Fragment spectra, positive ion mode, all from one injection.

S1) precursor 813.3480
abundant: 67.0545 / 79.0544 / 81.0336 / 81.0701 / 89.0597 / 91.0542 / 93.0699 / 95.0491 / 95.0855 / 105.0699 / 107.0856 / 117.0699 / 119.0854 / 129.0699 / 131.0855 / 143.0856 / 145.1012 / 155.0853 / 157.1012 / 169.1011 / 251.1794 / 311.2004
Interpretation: Small ions: 169.1011 C13H13+, 157.1012 C12H13+, 155.0853 C12H11+, 145.1012 C11H13+, 143.0856 C11H11+, 131.0855 C10H11+, 129.0699 C10H9+, 119.0854 C9H11+, 117.0699 C9H9+, 107.0856 C8H11+, 105.0699 C8H9+, 95.0855 C7H11+, 95.0491 C6H7O+, 93.0699 C7H9+, 91.0542 C7H7+, 89.0597 C4H9O2+, 81.0701 C6H9+, 81.0336 C5H5O+, 79.0544 C6H7+, 67.0545 C5H7+. Retention time: 5.9 min.

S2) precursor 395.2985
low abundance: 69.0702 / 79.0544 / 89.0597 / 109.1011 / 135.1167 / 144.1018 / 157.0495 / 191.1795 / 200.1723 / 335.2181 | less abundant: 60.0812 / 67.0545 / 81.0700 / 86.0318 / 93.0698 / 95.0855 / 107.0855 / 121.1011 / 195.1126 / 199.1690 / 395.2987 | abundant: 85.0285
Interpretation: Tentative composition C23H40NO4+. The selected precursor is its M+1 isotope peak. Retention time: 5.9 min.

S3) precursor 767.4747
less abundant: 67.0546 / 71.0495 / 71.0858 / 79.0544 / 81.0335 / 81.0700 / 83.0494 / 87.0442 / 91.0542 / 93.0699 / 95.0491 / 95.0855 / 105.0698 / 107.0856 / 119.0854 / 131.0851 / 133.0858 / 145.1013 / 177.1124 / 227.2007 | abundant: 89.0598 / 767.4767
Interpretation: C36H72NaO15+; most likely C36H72O15 as [M+Na]+. No structure assigned. This scan alone may not settle the call. Retention time: 5.9 min.
Annotated peaks: m/z 67.0546 C5H7+; m/z 71.0495 C4H7O+; m/z 71.0858 C5H11+; m/z 79.0544 C6H7+; m/z 81.0335 C5H5O+; m/z 81.0700 C6H9+; m/z 83.0494 C5H7O+; m/z 87.0442 C4H7O2+; m/z 89.0598 C4H9O2+; m/z 91.0542 C7H7+; m/z 93.0699 C7H9+; m/z 95.0491 C6H7O+; m/z 95.0855 C7H11+; m/z 105.0698 C8H9+; m/z 107.0856 C8H11+; m/z 119.0854 C9H11+; m/z 131.0851 C10H11+; m/z 145.1013 C11H13+; m/z 177.1124 C8H17O4+; m/z 227.2007 C14H27O2+; m/z 767.4767 C36H72NaO15+ (precursor)
Ranked candidates for C36H72O15 [M+Na]+: 38% CCCCCCCCCC(=O)OCCOCCOCCOCCOCCOCCOCCOCCOCCOCCOCCOCCOCCO; 62% not listed

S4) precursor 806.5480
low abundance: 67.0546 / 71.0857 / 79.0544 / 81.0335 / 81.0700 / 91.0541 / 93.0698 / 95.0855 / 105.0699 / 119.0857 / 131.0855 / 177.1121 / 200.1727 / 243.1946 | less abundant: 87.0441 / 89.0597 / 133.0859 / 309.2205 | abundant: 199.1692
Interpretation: Likely CCCCCCCCCC(=O)OCCOCCOCCOCCOCCOCCOCCOCCOCCOCCOCCOCCOCCOCCO (C38H76O16, [M+NH4]+). Retention time: 6.0 min.
Annotated peaks: m/z 87.0441 C4H7O2+; m/z 89.0597 C4H9O2+ (*CCOCCO); m/z 95.0855 C7H11+; m/z 199.1692 C12H23O2+ (*CCOC(=O)CCCCCCCCC); m/z 309.2205 C22H29O+
Ranked candidates for C38H76O16 [M+NH4]+: 71% CCCCCCCCCC(=O)OCCOCCOCCOCCOCCOCCOCCOCCOCCOCCOCCOCCOCCOCCO; 29% not listed

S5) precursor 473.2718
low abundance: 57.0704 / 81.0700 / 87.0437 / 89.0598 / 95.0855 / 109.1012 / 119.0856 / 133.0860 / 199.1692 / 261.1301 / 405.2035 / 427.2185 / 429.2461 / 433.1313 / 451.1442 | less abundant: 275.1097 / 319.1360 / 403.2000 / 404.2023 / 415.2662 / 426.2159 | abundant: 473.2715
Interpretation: [M+Na]+ of C22H42O9; best candidate, uncertain: CCCCCCCCCC(=O)OCCOCCOCCOCCOCCOCC(=O)O. Retention time: 6.0 min.
Annotated peaks: m/z 57.0704 C4H9+; m/z 81.0700 C6H9+; m/z 87.0437 C4H7O2+; m/z 89.0598 C4H9O2+; m/z 95.0855 C7H11+; m/z 109.1012 C8H13+; m/z 119.0856 C9H11+; m/z 199.1692 C12H23O2+; m/z 261.1301 C10H22NaO6+; m/z 275.1097 C10H20NaO7+; m/z 319.1360 C12H24NaO8+; m/z 415.2662 C20H40NaO7+; m/z 429.2461 C20H38NaO8+; m/z 473.2715 C22H42NaO9+ (precursor)
Ranked candidates for C22H42O9 [M+Na]+: 65% CCCCCCCCCC(=O)OCCOCCOCCOCCOCCOCC(=O)O; 35% not listed

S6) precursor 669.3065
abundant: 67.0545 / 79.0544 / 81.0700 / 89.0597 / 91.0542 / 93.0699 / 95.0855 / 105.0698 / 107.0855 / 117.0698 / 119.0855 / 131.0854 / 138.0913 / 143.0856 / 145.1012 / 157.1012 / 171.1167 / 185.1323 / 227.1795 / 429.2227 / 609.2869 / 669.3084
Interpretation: Formula candidates: C28H49N2O16+, score 0.42. Mass differences fit C2H4O2 to 609.2869. Small ions: 171.1167 C13H15+, 157.1012 C12H13+, 145.1012 C11H13+, 143.0856 C11H11+, 138.0913 C8H12NO+, 131.0854 C10H11+, 119.0855 C9H11+, 117.0698 C9H9+, 107.0855 C8H11+, 105.0698 C8H9+, 95.0855 C7H11+, 93.0699 C7H9+, 91.0542 C7H7+, 89.0597 C4H9O2+, 81.0700 C6H9+, 79.0544 C6H7+, 67.0545 C5H7+. Retention time: 6.0 min.

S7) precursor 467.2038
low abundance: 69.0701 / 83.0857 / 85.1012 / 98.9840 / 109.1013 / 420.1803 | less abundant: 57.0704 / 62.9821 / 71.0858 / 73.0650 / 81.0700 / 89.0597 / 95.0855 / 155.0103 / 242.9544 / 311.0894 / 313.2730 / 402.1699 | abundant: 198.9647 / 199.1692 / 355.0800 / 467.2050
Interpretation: Tentative composition C25H32NaO7+. Retention time: 6.0 min.
Annotated peaks: m/z 57.0704 C4H9+; m/z 69.0701 C5H9+; m/z 71.0858 C5H11+; m/z 73.0650 C4H9O+; m/z 81.0700 C6H9+; m/z 83.0857 C6H11+; m/z 85.1012 C6H13+; m/z 95.0855 C7H11+; m/z 109.1013 C8H13+; m/z 199.1692 C12H23O2+; m/z 311.0894 C16H16NaO5+; m/z 355.0800 C17H16NaO7+; m/z 467.2050 C25H32NaO7+ (precursor)

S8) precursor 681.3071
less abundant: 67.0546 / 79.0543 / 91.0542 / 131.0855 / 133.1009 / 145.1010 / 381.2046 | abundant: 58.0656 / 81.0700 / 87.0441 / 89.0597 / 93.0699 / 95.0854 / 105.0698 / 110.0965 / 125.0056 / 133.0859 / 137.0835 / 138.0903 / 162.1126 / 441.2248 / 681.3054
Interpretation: Small ions: 162.1126 C7H16NO3+, 145.1010 C11H13+, 131.0855 C10H11+, 110.0965 C7H12N+, 105.0698 C8H9+, 95.0854 C7H11+, 93.0699 C7H9+, 91.0542 C7H7+, 89.0597 C4H9O2+, 87.0441 C4H7O2+, 81.0700 C6H9+, 79.0543 C6H7+, 67.0546 C5H7+, 58.0656 C3H8N+. Retention time: 6.0 min.

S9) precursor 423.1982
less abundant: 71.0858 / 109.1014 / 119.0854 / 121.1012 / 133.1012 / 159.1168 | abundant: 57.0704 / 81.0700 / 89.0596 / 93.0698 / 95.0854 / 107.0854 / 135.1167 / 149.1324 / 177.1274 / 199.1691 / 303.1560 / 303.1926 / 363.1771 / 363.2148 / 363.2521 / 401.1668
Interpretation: Formula candidates: C20H32NaO8+, score 0.18. Mass differences fit C2H4O2 to 363.1771. Small ions: 159.1168 C12H15+, 149.1324 C11H17+, 135.1167 C10H15+, 121.1012 C9H13+, 119.0854 C9H11+, 109.1014 C8H13+, 107.0854 C8H11+, 95.0854 C7H11+, 93.0698 C7H9+, 89.0596 C4H9O2+, 81.0700 C6H9+, 71.0858 C5H11+, 57.0704 C4H9+. Retention time: 6.0 min.

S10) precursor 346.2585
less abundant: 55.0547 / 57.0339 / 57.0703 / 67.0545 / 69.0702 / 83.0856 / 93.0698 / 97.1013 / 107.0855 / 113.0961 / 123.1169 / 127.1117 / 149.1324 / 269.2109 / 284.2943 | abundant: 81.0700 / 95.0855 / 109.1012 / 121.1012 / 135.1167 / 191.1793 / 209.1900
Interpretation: C18H36NO5+; most likely C18H32O5 as [M+NH4]+. No structure assigned. Retention time: 6.0 min.
Annotated peaks: m/z 55.0547 C4H7+; m/z 57.0339 C3H5O+; m/z 57.0703 C4H9+; m/z 67.0545 C5H7+; m/z 69.0702 C5H9+; m/z 81.0700 C6H9+; m/z 83.0856 C6H11+; m/z 93.0698 C7H9+; m/z 95.0855 C7H11+; m/z 97.1013 C7H13+; m/z 107.0855 C8H11+; m/z 109.1012 C8H13+; m/z 113.0961 C7H13O+; m/z 121.1012 C9H13+; m/z 123.1169 C9H15+; m/z 127.1117 C8H15O+; m/z 135.1167 C10H15+; m/z 149.1324 C11H17+; m/z 209.1900 C14H25O+; m/z 269.2109 C16H29O3+

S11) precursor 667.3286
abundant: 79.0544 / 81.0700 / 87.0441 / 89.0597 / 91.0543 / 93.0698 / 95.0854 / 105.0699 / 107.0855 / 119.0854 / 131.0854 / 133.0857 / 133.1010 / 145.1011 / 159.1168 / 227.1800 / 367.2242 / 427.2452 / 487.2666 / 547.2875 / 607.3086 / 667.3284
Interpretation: C32H52NaO13+; most likely C32H52O13 as [M+Na]+. No structure assigned. This ion alone may not settle the call. Retention time: 6.0 min.
Annotated peaks: m/z 79.0544 C6H7+; m/z 81.0700 C6H9+; m/z 87.0441 C4H7O2+; m/z 89.0597 C4H9O2+; m/z 91.0543 C7H7+; m/z 93.0698 C7H9+; m/z 95.0854 C7H11+; m/z 105.0699 C8H9+; m/z 107.0855 C8H11+; m/z 119.0854 C9H11+; m/z 131.0854 C10H11+; m/z 145.1011 C11H13+; m/z 159.1168 C12H15+; m/z 227.1800 C17H23+; m/z 367.2242 C22H32NaO3+; m/z 427.2452 C24H36NaO5+; m/z 487.2666 C26H40NaO7+; m/z 607.3086 C30H48NaO11+; m/z 667.3284 C32H52NaO13+ (precursor)

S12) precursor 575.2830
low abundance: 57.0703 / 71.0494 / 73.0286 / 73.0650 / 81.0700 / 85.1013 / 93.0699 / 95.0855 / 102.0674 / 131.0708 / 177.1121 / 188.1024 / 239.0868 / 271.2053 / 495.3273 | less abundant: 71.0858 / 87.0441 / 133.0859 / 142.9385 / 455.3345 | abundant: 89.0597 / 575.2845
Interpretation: Small ions: 131.0708 C6H11O3+, 95.0855 C7H11+, 93.0699 C7H9+, 89.0597 C4H9O2+, 87.0441 C4H7O2+, 85.1013 C6H13+, 81.0700 C6H9+, 73.0650 C4H9O+, 73.0286 C3H5O2+, 71.0858 C5H11+, 71.0494 C4H7O+, 57.0703 C4H9+. Retention time: 6.0 min.

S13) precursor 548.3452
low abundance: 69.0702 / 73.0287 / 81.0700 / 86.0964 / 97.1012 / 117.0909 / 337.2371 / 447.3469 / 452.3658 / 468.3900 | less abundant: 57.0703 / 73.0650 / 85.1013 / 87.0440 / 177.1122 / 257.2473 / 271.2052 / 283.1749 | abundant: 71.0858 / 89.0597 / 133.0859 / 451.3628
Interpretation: [M+NH4]+ of C24H50O10S; a weak lead is CCCCCCCCCCCCOCCOCCOCCOCCOCCOCCOS(=O)(=O)O or something close to it. Likely class: Organic sulfuric acids and derivatives. Retention time: 6.0 min.
Annotated peaks: m/z 57.0703 C4H9+; m/z 71.0858 C5H11+; m/z 73.0287 C3H5O2+; m/z 73.0650 C4H9O+; m/z 85.1013 C6H13+; m/z 87.0440 C4H7O2+; m/z 89.0597 C4H9O2+; m/z 177.1122 C8H17O4+; m/z 257.2473 C16H33O2+; m/z 271.2052 C19H27O+; m/z 283.1749 C12H27O7+; m/z 451.3628 C24H51O7+
Ranked candidates for C24H50O10S [M+NH4]+: 57% CCCCCCCCCCCCOCCOCCOCCOCCOCCOCCOS(=O)(=O)O; 43% not listed

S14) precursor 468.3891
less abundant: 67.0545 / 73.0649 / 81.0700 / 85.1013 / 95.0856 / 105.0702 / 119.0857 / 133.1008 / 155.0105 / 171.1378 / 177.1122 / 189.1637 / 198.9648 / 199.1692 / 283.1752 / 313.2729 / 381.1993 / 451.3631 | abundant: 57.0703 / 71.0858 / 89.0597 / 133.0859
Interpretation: [M+NH4]+ of C24H50O7; a weak lead is Hexaethylene glycol monododecyl ether, CCCCCCCCCCCCOCCOCCOCCOCCOCCOCCO or something close to it. Likely class: Organooxygen compounds. Retention time: 6.0 min.
Annotated peaks: m/z 57.0703 C4H9+; m/z 67.0545 C5H7+; m/z 71.0858 C5H11+; m/z 73.0649 C4H9O+; m/z 81.0700 C6H9+; m/z 85.1013 C6H13+; m/z 95.0856 C7H11+; m/z 105.0702 C8H9+; m/z 119.0857 C9H11+; m/z 171.1378 C10H19O2+; m/z 189.1637 C14H21+; m/z 199.1692 C12H23O2+; m/z 283.1752 C12H27O7+; m/z 451.3631 C24H51O7+
Ranked candidates for C24H50O7 [M+NH4]+: 53% Hexaethylene glycol monododecyl ether, CCCCCCCCCCCCOCCOCCOCCOCCOCCOCCO; 47% not listed

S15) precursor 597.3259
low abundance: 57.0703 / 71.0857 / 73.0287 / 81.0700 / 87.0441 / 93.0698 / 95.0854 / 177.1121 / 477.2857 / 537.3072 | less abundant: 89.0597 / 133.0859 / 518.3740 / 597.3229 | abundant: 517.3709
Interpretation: [M+Na]+ of C26H54O11S; a weak lead is CCCCCCCCCCCCOCCOCCOCCOCCOCCOCCOCCOS(=O)(=O)O or something close to it. Likely class: Organic sulfuric acids and derivatives. This ion alone may not settle the call. Retention time: 6.0 min.
Annotated peaks: m/z 87.0441 C4H7O2+; m/z 89.0597 C4H9O2+; m/z 517.3709 C26H54NaO8+; m/z 597.3229 C26H54NaO11S+ (precursor)

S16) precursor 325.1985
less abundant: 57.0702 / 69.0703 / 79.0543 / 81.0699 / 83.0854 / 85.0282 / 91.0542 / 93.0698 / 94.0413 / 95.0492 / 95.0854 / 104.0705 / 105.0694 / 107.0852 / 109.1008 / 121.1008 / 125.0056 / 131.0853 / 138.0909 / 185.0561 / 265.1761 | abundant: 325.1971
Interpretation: Small ions: 131.0853 C10H11+, 121.1008 C9H13+, 109.1008 C8H13+, 107.0852 C8H11+, 105.0694 C8H9+, 104.0705 C4H10NO2+, 95.0854 C7H11+, 95.0492 C6H7O+, 93.0698 C7H9+, 91.0542 C7H7+, 85.0282 C4H5O2+, 83.0854 C6H11+, 81.0699 C6H9+, 79.0543 C6H7+, 69.0703 C5H9+, 57.0702 C4H9+. Retention time: 6.0 min.

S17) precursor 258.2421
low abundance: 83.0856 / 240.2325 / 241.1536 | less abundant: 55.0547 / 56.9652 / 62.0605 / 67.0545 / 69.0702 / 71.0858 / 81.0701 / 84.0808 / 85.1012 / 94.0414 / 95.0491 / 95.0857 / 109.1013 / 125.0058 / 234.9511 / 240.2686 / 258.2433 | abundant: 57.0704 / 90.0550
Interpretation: C15H32NO2+; most likely C15H31NO2 as [M+H]+. No structure assigned. Retention time: 6.0 min.
Annotated peaks: m/z 55.0547 C4H7+; m/z 57.0704 C4H9+; m/z 62.0605 C2H8NO+; m/z 67.0545 C5H7+; m/z 69.0702 C5H9+; m/z 71.0858 C5H11+; m/z 81.0701 C6H9+; m/z 83.0856 C6H11+; m/z 84.0808 C5H10N+; m/z 85.1012 C6H13+; m/z 90.0550 C3H8NO2+; m/z 95.0491 C6H7O+; m/z 95.0857 C7H11+; m/z 109.1013 C8H13+; m/z 240.2325 C15H30NO+; m/z 258.2433 C15H32NO2+ (precursor)

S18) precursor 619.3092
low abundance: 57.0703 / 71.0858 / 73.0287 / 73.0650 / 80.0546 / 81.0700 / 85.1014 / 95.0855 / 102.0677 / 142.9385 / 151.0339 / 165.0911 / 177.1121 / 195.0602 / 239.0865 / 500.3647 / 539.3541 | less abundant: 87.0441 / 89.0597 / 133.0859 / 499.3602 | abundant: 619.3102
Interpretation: Small ions: 95.0855 C7H11+, 89.0597 C4H9O2+, 87.0441 C4H7O2+, 85.1014 C6H13+, 81.0700 C6H9+, 73.0650 C4H9O+, 73.0287 C3H5O2+, 71.0858 C5H11+, 57.0703 C4H9+. Retention time: 6.0 min.

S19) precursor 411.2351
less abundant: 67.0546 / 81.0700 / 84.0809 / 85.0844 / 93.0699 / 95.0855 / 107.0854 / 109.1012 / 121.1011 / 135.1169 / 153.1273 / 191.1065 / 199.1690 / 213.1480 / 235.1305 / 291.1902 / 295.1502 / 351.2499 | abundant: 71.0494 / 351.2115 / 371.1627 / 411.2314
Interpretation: Small ions: 153.1273 C10H17O+, 135.1169 C10H15+, 121.1011 C9H13+, 109.1012 C8H13+, 107.0854 C8H11+, 95.0855 C7H11+, 93.0699 C7H9+, 84.0809 C5H10N+, 81.0700 C6H9+, 71.0494 C4H7O+, 67.0546 C5H7+. Retention time: 6.1 min.

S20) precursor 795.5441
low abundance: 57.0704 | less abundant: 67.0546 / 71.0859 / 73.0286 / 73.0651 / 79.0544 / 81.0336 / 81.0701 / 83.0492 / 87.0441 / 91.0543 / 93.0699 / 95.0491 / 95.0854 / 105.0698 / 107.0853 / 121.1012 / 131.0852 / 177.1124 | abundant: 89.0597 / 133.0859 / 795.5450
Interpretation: Likely CC(O)COC(C)COC(C)COC(C)COC(C)COC(C)COC(C)COC(C)COC(C)COC(C)COC(C)COC(C)COC(C)CO (C39H80O14, [M+Na]+). Likely class: Organooxygen compounds. This ion alone may not settle the call. Retention time: 6.1 min.
Annotated peaks: m/z 57.0704 C4H9+; m/z 67.0546 C5H7+; m/z 71.0859 C5H11+; m/z 73.0286 C3H5O2+; m/z 73.0651 C4H9O+; m/z 79.0544 C6H7+; m/z 81.0336 C5H5O+; m/z 81.0701 C6H9+; m/z 83.0492 C5H7O+; m/z 87.0441 C4H7O2+; m/z 89.0597 C4H9O2+ (*COC(C)CO); m/z 91.0543 C7H7+; m/z 93.0699 C7H9+; m/z 95.0491 C6H7O+; m/z 95.0854 C7H11+; m/z 105.0698 C8H9+; m/z 107.0853 C8H11+; m/z 121.1012 C9H13+; m/z 131.0852 C10H11+; m/z 177.1124 C8H17O4+; m/z 795.5450 C39H80NaO14+ (precursor)

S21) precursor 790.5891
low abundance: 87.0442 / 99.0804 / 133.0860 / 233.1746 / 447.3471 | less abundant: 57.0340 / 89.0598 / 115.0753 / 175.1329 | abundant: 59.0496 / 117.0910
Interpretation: Likely CC(O)COC(C)COC(C)COC(C)COC(C)COC(C)COC(C)COC(C)COC(C)COC(C)COC(C)COC(C)COC(C)CO (C39H80O14, [M+NH4]+). Likely class: Organooxygen compounds. Retention time: 6.1 min.
Annotated peaks: m/z 57.0340 C3H5O+; m/z 59.0496 C3H7O+; m/z 89.0598 C4H9O2+ (*COC(C)CO); m/z 115.0753 C6H11O2+; m/z 117.0910 C6H13O2+; m/z 175.1329 C9H19O3+
Ranked candidates for C39H80O14 [M+NH4]+: 77% CC(O)COC(C)COC(C)COC(C)COC(C)COC(C)COC(C)COC(C)COC(C)COC(C)COC(C)COC(C)COC(C)CO; 23% not listed

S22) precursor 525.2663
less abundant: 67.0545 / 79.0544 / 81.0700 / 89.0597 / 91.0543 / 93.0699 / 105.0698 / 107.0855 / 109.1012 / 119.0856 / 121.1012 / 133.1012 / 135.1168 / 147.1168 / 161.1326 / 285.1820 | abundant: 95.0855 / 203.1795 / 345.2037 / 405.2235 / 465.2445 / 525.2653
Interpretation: Mass differences fit C2H4O2 to 465.2445, C6H12O6 to 345.2037. Small ions: 161.1326 C12H17+, 147.1168 C11H15+, 135.1168 C10H15+, 121.1012 C9H13+, 119.0856 C9H11+, 109.1012 C8H13+, 107.0855 C8H11+, 105.0698 C8H9+, 95.0855 C7H11+, 93.0699 C7H9+, 91.0543 C7H7+, 89.0597 C4H9O2+, 81.0700 C6H9+, 79.0544 C6H7+, 67.0545 C5H7+. Retention time: 6.1 min.

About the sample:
Source: Homo sapiens
Acquired on: Q Exactive
Study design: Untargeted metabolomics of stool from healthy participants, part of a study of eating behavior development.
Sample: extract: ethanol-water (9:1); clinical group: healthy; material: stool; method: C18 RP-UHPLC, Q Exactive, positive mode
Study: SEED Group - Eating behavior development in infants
Tags: Metabolomics
